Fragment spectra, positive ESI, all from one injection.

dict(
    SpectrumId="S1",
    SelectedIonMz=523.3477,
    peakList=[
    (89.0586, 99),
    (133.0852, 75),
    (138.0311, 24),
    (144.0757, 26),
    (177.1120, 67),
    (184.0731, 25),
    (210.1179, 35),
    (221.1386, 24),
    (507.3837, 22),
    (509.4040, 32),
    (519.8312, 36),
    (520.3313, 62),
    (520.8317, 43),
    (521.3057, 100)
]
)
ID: Ion formula probably C26H51O10+. Retention 378 s.

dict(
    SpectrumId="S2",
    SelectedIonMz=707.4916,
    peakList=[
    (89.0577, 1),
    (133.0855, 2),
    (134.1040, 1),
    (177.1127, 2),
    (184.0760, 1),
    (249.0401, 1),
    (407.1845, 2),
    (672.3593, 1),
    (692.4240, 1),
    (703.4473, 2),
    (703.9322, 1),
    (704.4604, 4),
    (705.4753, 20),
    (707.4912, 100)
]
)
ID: Ion formula probably C46H69NaO2P+. A better scan would help confirm this. Retention 378 s.

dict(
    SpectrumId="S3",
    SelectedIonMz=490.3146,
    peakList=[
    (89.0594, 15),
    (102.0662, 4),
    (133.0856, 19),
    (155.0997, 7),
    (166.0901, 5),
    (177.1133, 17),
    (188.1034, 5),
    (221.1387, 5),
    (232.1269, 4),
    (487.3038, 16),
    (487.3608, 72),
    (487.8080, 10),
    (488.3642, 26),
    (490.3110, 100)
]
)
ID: Low-mass fragments fit 133.0856 C6H13O3+, 89.0594 C4H9O2+. Often a marker: 133.0856 (polyethylene glycol unit), 89.0594 (polyethylene glycol unit); isomers are possible. Formula: undetermined. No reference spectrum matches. Retention 379 s.

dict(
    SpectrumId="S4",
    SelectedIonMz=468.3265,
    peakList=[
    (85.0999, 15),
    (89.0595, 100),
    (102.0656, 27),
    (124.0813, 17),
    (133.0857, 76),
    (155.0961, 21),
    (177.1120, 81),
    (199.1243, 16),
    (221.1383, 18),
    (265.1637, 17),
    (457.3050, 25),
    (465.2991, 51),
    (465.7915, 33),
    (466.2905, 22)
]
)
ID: Low-mass fragments fit 133.0857 C6H13O3+, 102.0656 C3H8N3O+, 89.0595 C4H9O2+. Often a marker: 133.0857 (polyethylene glycol unit), 89.0595 (polyethylene glycol unit); isomers are possible. Formula: undetermined. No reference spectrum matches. Retention 379 s.

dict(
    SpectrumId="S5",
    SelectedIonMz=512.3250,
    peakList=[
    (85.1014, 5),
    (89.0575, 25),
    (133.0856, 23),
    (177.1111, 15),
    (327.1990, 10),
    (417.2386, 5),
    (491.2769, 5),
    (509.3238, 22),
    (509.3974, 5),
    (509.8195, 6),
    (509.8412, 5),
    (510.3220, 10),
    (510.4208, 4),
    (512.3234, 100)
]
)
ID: Low-mass fragments fit 133.0856 C6H13O3+, 85.1014 C6H13+. Often a marker: 133.0856 (polyethylene glycol unit); isomers are possible. Formula: undetermined. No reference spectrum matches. Retention 379 s.

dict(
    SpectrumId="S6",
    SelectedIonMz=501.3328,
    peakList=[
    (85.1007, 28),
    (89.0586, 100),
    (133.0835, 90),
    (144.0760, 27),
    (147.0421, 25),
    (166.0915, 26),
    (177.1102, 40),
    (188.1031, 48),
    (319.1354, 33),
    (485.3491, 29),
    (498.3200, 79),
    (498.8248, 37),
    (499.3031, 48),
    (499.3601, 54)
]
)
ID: Low-mass fragments fit 144.0760 C5H10N3O2+, 85.1007 C6H13+. Formula: undetermined. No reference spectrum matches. Retention 379 s.

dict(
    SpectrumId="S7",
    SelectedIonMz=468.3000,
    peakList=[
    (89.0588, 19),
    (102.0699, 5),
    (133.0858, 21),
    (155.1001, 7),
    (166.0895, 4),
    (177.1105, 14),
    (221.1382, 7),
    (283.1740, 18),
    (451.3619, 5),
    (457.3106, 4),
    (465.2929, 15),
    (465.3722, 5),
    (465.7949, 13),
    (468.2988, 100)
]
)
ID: Low-mass fragments fit 133.0858 C6H13O3+, 89.0588 C4H9O2+. Often a marker: 133.0858 (polyethylene glycol unit), 89.0588 (polyethylene glycol unit); isomers are possible. Formula: undetermined. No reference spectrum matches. Retention 380 s.

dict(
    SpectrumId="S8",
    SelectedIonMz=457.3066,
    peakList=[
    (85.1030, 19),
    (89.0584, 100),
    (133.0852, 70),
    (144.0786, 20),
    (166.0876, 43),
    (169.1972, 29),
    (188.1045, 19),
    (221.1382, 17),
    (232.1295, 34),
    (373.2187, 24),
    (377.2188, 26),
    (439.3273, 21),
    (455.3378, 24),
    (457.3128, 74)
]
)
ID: Formula: undetermined. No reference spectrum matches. Retention 380 s.

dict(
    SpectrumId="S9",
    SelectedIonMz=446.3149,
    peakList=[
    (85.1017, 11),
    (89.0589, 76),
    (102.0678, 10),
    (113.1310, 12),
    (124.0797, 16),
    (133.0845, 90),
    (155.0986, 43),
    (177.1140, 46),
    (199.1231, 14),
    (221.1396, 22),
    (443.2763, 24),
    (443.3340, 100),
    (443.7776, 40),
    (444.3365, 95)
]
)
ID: Low-mass fragments fit 89.0589 C4H9O2+, 85.1017 C6H13+. Often a marker: 89.0589 (polyethylene glycol unit); isomers are possible. Formula: undetermined. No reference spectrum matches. Retention 380 s.

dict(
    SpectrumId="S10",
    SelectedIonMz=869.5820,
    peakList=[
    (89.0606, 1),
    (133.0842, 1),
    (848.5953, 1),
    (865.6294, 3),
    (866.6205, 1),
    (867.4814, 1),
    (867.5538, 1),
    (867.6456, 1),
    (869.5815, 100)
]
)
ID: Ion formula probably C42H86NaO16+. Another ion of the same compound would help confirm this. Retention 380 s.

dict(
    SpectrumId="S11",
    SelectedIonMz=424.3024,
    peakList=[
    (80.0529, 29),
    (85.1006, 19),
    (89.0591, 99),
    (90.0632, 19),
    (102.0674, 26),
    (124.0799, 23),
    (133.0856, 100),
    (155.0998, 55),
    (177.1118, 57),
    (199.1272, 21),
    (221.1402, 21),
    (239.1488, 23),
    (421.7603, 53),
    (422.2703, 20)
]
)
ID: Low-mass fragments fit 133.0856 C6H13O3+, 89.0591 C4H9O2+, 85.1006 C6H13+. Often a marker: 133.0856 (polyethylene glycol unit), 89.0591 (polyethylene glycol unit); isomers are possible. Formula: undetermined. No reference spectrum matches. Retention 381 s.

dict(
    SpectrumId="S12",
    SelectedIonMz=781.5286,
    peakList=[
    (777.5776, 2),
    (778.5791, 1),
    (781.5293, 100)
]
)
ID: Ion formula probably C38H78NaO14+. Another ion of the same compound would help confirm this. Retention 381 s.

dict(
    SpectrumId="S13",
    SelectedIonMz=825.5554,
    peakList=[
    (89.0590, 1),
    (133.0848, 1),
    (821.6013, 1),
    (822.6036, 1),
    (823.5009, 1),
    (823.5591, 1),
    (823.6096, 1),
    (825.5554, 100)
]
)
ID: Ion formula probably C40H82NaO15+. Another ion of the same compound would help confirm this. Retention 381 s.

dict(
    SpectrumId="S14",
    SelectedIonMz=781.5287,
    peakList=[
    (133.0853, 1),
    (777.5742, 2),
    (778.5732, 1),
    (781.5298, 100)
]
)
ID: Ion formula probably C38H78NaO14+. Another ion of the same compound would help confirm this. Retention 382 s.

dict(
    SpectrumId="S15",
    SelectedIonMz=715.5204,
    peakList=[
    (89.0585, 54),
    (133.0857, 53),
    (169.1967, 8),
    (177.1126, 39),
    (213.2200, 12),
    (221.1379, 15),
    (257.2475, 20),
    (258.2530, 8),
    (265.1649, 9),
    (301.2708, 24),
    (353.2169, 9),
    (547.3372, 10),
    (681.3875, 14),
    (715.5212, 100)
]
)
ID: Likely formula C36H74O13 ([M+H]+, ion C36H75O13+). A better scan would help confirm this. Retention 382 s.
Fragment ions: 715.5212 = precursor; 353.2169 = C16H33O8+; 265.1649 = C12H25O6+; 257.2475 = C16H33O2+; 221.1379 = C10H21O5+; 213.2200 = C14H29O+; 133.0857 = C6H13O3+; 89.0585 = C4H9O2+
Chance of each structure for C36H74O13 [M+H]+: CCCCCCCCCCCCOCCOCCOCCOCCOCCOCCOCCOCCOCCOCCOCCOCCO, p=39%; CCCCCCCCCCCCOCCCOCOCCOCCOCCOCCOCCOCCOCCOCCOCCOCCO, p=4%; CCCCCCCCOCCOCCOCCOCCOCCOCCOCCOCCOCCOCCOCCOCCOCCCC, p=3%; none of these, p=54%

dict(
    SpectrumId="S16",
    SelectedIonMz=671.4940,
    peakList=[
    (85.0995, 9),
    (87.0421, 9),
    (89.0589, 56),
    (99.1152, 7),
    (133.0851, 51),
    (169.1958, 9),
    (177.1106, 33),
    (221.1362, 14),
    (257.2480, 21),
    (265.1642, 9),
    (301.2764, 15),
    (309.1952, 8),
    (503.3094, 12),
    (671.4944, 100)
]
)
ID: Likely formula C34H70O12 ([M+H]+, ion C34H71O12+). A better scan would help confirm this. Retention 382 s.
Fragment ions: 671.4944 = precursor; 265.1642 = C12H25O6+; 177.1106 = C8H17O4+; 133.0851 = C6H13O3+; 89.0589 = C4H9O2+
Chance of each structure for C34H70O12 [M+H]+: CCCCCCCCCCCCOCCOCCOCCOCCOCCOCCOCCOCCOCCOCCOCCO, p=31%; CCCCCCCOCCOCCOCCOCCOCCOCCOCCOCCOCCOCCOCCOCCCCC, p=7%; none of these, p=62%

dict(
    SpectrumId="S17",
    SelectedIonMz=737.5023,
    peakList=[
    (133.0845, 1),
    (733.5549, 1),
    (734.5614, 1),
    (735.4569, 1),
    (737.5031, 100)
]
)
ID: Ion formula probably C36H74NaO13+. A better scan would help confirm this. Retention 383 s.

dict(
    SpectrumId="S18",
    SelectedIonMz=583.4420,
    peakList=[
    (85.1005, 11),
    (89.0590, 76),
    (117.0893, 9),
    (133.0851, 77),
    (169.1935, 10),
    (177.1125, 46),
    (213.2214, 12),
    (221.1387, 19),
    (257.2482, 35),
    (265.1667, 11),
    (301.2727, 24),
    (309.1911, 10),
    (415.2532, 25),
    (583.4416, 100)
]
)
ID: [M+H]+ of C30H62O10; a weak lead is Polidocanol, CCCCCCCCCCCCOCCOCCOCCOCCOCCOCCOCCOCCOCCO or something close to it. Class: Organooxygen compounds. Retention 384 s.
Fragment ions: 583.4416 = precursor; 415.2532 = C18H39O10+ (C12H24 lost); 309.1911 = C14H29O7+; 301.2727 = C18H37O3+; 221.1387 = C10H21O5+; 213.2214 = C14H29O+; 177.1125 = C8H17O4+; 133.0851 = C6H13O3+; 89.0590 = C4H9O2+; 85.1005 = C6H13+
Chance of each structure for C30H62O10 [M+H]+: Polidocanol, CCCCCCCCCCCCOCCOCCOCCOCCOCCOCCOCCOCCOCCO, p=58%; none of these, p=42%

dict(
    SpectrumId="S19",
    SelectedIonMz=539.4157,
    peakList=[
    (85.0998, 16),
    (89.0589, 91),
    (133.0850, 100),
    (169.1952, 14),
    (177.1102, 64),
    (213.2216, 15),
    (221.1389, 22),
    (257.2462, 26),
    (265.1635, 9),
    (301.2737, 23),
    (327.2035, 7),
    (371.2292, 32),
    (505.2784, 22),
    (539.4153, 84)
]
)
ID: Likely formula C28H58O9 ([M+H]+, ion C28H59O9+). Another ion of the same compound would help confirm this. Retention 386 s.
Fragment ions: 539.4153 = precursor; 301.2737 = C18H37O3+; 265.1635 = C12H25O6+; 257.2462 = C16H33O2+; 213.2216 = C14H29O+; 169.1952 = C12H25+; 133.0850 = C6H13O3+; 89.0589 = C4H9O2+

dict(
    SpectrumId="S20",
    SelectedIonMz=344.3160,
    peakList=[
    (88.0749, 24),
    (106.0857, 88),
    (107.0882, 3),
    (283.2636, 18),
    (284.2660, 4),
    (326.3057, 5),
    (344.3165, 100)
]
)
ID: [M+H]+ of C20H41NO3; probably N,N-bis(2-hydroxyethyl)hexadecanamide, CCCCCCCCCCCCCCCC(=O)N(CCO)CCO or a near isomer. Class: Fatty Acyls. Retention 387 s.
Fragment ions: 344.3165 = precursor; 326.3057 = C20H40NO2+ (H2O lost); 283.2636 = C18H35O2+ (C2H7NO lost); 106.0857 = C4H12NO2+; 88.0749 = C4H10NO+
Chance of each structure for C20H41NO3 [M+H]+: N,N-bis(2-hydroxyethyl)hexadecanamide, CCCCCCCCCCCCCCCC(=O)N(CCO)CCO, p=78%; none of these, p=22%

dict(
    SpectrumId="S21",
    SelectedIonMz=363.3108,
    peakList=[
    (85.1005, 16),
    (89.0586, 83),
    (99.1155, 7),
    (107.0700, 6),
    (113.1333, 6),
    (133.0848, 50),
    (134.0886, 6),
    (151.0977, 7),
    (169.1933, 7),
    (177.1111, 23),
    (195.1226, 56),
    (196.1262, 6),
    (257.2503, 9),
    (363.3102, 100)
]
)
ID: [M+H]+ of C20H42O5; a weak lead is 3,6,9,12-Tetraoxatetracosan-1-ol, CCCCCCCCCCCCOCCOCCOCCOCCO or something close to it. A better scan would help confirm this. Retention 388 s.
Fragment ions: 363.3102 = precursor; 195.1226 = C8H19O5+ (C12H24 lost); 107.0700 = C4H11O3+; 85.1005 = C6H13+
Chance of each structure for C20H42O5 [M+H]+: 3,6,9,12-Tetraoxatetracosan-1-ol, CCCCCCCCCCCCOCCOCCOCCOCCO, p=34%; 2-[2-[2-[2-(2-methylundecoxy)ethoxy]ethoxy]ethoxy]ethanol, CCCCCCCCCC(C)COCCOCCOCCOCCO, p=3%; none of these, p=63%

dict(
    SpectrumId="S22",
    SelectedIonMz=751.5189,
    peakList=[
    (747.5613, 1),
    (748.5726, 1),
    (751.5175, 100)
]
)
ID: The ion is C37H76NaO13+. Another ion of the same compound would help confirm this. Retention 388 s.

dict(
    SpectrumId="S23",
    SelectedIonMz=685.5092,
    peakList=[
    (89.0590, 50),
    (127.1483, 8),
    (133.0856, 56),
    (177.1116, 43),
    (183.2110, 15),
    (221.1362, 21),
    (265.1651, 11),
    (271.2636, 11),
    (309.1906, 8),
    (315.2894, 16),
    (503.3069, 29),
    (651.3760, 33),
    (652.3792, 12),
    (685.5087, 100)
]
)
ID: [M+H]+ of C35H72O12; a weak lead is CCCCCCCCCCCCCOCCOCCOCCOCCOCCOCCOCCOCCOCCOCCOCCO or something close to it. Retention 390 s.
Fragment ions: 685.5087 = precursor; 503.3069 = C22H47O12+ (C13H26 lost); 315.2894 = C19H39O3+; 309.1906 = C14H29O7+; 183.2110 = C13H27+; 177.1116 = C8H17O4+; 133.0856 = C6H13O3+; 127.1483 = C9H19+; 89.0590 = C4H9O2+
Chance of each structure for C35H72O12 [M+H]+: CCCCCCCCCCCCCOCCOCCOCCOCCOCCOCCOCCOCCOCCOCCOCCO, p=37%; CC(C)CCCCCCCCCCOCCOCCOCCOCCOCCOCCOCCOCCOCCOCCOCCO, p=4%; none of these, p=59%

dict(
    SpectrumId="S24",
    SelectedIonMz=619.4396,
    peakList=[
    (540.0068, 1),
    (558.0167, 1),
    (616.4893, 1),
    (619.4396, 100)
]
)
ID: Ion formula probably C31H64NaO10+. Another ion of the same compound would help confirm this. Retention 391 s.

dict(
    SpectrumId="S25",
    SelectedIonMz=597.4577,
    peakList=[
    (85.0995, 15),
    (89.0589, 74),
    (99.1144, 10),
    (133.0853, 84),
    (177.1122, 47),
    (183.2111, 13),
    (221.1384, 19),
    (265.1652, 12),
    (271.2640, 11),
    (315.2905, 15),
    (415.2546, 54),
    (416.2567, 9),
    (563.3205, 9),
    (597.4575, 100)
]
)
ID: Likely formula C31H64O10 ([M+H]+, ion C31H65O10+). Class: Organooxygen compounds. Retention 391 s.
Fragment ions: 597.4575 = precursor; 221.1384 = C10H21O5+; 183.2111 = C13H27+; 177.1122 = C8H17O4+; 133.0853 = C6H13O3+; 89.0589 = C4H9O2+
Chance of each structure for C31H64O10 [M+H]+: CCCCCCCCCCCCCOCCOCCOCCOCCOCCOCCOCCOCCOCCO, p=35%; CCCCCCCCCCC(C)COCCOCCOCCOCCOCCOCCOCCOCCOCCO, p=4%; CC(C)CCCCCCCCCCOCCOCCOCCOCCOCCOCCOCCOCCOCCO, p=4%; CCCCCCCC(CCCCC)OCCOCCOCCOCCOCCOCCOCCOCCOCCO, p=3%; none of these, p=54%

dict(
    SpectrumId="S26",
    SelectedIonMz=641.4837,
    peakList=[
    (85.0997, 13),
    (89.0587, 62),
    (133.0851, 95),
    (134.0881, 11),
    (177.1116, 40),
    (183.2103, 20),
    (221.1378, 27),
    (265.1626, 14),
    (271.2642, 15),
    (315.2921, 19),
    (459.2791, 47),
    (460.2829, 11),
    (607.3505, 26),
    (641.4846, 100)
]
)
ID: [M+H]+ of C33H68O11; a weak lead is C13-Alcohol-10-ethoxylate, CCCCCCCCCCCCCOCCOCCOCCOCCOCCOCCOCCOCCOCCOCCO or something close to it. Class: Organooxygen compounds. Retention 391 s.
Fragment ions: 641.4846 = precursor; 459.2791 = C20H43O11+ (C13H26 lost); 265.1626 = C12H25O6+; 221.1378 = C10H21O5+; 183.2103 = C13H27+; 177.1116 = C8H17O4+; 133.0851 = C6H13O3+; 89.0587 = C4H9O2+
Chance of each structure for C33H68O11 [M+H]+: C13-Alcohol-10-ethoxylate, CCCCCCCCCCCCCOCCOCCOCCOCCOCCOCCOCCOCCOCCOCCO, p=34%; CC(C)CCCCCCCCCCOCCOCCOCCOCCOCCOCCOCCOCCOCCOCCO, p=3%; none of these, p=63%

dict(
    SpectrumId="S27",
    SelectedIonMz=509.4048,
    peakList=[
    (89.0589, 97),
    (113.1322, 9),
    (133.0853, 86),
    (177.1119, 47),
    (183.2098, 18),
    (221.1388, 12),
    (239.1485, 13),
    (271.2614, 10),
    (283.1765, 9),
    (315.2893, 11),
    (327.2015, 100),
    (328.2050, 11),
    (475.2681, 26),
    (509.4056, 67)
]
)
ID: Likely formula C27H56O8 ([M+H]+, ion C27H57O8+). Retention 399 s.
Fragment ions: 509.4056 = precursor; 327.2015 = C14H31O8+ (C13H26 lost); 315.2893 = C19H39O3+ (C8H18O5 lost); 271.2614 = C17H35O2+; 239.1485 = C10H23O6+; 183.2098 = C13H27+; 113.1322 = C8H17+
Chance of each structure for C27H56O8 [M+H]+: CCCCCCCCCCCCCOCCOCCOCCOCCOCCOCCOCCO, p=27%; CC(C)CCCCCCCCCCOCCOCCOCCOCCOCCOCCOCCO, p=11%; none of these, p=62%

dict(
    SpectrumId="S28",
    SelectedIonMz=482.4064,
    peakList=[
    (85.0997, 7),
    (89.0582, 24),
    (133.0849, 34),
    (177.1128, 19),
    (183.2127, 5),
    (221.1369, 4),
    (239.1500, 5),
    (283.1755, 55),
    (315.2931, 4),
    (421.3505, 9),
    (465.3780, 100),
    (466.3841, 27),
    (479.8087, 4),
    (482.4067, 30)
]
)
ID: Likely formula C25H52O7 ([M+NH4]+, ion C25H56NO7+). Class: Organooxygen compounds. A better scan would help confirm this. Retention 401 s.
Fragment ions: 465.3780 = C25H53O7+ (NH3 lost); 421.3505 = C23H49O6+ (C2H7NO lost); 283.1755 = C12H27O7+ (C13H29N lost)
Chance of each structure for C25H52O7 [M+NH4]+: CCCCCCCCCCCCCOCCOCCOCCOCCOCCOCCO, p=18%; CCCCCCCCCCCC(C)OCCOCCOCCOCCOCCOCCO (in silico), p=8%; none of these, p=74%

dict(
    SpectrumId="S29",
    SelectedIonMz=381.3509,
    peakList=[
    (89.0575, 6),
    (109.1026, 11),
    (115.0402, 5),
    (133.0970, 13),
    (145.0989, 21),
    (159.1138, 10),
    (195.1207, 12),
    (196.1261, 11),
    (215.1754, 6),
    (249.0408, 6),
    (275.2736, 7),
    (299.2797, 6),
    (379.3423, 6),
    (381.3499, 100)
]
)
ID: Ion formula probably C28H45+. A better scan would help confirm this. Retention 404 s.
